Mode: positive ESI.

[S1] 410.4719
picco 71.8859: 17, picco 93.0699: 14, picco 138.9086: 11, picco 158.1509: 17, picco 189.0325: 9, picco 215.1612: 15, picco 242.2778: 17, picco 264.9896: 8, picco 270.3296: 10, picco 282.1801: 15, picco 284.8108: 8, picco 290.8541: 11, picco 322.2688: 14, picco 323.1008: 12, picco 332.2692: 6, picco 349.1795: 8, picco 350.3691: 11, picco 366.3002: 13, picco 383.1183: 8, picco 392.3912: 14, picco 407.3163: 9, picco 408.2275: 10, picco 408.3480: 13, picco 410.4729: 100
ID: Ion formula probably C28H60N+. This scan alone may not settle the call. Some main peaks are unassigned, so the spectrum may be mixed. Observed at 11.3 min.

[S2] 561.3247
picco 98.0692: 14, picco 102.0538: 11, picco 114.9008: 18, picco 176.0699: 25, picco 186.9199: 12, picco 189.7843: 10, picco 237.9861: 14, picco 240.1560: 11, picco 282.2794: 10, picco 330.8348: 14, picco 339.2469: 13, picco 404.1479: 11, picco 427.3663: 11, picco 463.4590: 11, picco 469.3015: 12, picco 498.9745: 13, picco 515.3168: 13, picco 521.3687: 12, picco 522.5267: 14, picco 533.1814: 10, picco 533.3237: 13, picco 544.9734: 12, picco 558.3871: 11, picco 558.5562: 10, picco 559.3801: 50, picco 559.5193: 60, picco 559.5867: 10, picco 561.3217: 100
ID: Losses from the precursor: CH2O2 to 515.3168. Fragments with one fitting formula: 102.0538 C4H8NO2+. Observed at 12.1 min.

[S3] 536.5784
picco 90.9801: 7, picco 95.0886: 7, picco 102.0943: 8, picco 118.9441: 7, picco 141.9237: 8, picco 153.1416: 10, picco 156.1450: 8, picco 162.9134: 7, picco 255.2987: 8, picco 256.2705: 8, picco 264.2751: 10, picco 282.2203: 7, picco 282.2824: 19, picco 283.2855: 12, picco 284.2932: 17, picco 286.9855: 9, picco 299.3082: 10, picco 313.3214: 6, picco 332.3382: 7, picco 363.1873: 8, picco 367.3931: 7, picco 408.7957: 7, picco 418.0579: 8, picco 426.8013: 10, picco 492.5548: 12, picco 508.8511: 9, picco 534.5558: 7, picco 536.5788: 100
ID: Ion formula probably C36H74NO+. This scan alone may not settle the call. Observed at 12.2 min.

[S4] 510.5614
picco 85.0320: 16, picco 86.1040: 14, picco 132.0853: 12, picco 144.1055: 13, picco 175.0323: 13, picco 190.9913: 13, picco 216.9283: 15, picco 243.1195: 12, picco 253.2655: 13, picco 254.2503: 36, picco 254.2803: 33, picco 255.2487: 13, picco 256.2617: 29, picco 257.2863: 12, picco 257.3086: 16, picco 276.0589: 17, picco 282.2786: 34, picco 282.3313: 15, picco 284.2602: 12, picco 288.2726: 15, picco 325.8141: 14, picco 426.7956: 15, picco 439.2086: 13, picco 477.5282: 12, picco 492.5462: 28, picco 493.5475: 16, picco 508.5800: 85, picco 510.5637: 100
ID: Ion formula probably C34H72NO+. Some main peaks are unassigned, so the spectrum may be mixed. Observed at 12.4 min.

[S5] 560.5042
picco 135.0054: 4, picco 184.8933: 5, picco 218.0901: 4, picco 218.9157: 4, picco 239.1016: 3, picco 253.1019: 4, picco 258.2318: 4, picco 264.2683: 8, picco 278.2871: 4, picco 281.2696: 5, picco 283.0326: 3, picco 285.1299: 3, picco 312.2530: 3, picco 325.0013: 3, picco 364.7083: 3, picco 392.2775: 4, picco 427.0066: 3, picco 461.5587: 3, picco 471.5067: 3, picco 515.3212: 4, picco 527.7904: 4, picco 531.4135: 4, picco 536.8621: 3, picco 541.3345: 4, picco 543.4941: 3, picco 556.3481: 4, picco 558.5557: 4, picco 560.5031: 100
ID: Ion formula C34H67NNaO3+; adduct and structure open. Another ion of the same compound would help confirm this. Observed at 12.6 min.

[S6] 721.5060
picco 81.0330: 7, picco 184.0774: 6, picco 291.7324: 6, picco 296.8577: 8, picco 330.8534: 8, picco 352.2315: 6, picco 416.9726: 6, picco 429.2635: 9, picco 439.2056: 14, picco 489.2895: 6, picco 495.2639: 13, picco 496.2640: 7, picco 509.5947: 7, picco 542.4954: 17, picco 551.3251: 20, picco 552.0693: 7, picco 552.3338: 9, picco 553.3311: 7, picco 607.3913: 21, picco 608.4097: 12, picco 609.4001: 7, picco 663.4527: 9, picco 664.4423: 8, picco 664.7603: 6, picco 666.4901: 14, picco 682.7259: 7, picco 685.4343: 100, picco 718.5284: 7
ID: Ion formula probably C44H70N2O4P+. Another ion of the same compound would help confirm this. Observed at 12.8 min.

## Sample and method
Organism listed for the study: Homo sapiens
Mass spectrometer: maXis
Study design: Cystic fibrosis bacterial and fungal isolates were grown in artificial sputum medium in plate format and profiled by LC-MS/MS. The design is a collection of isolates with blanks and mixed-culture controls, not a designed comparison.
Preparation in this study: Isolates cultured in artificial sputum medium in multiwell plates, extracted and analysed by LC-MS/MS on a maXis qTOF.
Medium: artificial sputum medium
Material: culture
Dataset: CF Strains ASM Media
Keywords: Cystic Fibrosis, isolates, pathogen
Repository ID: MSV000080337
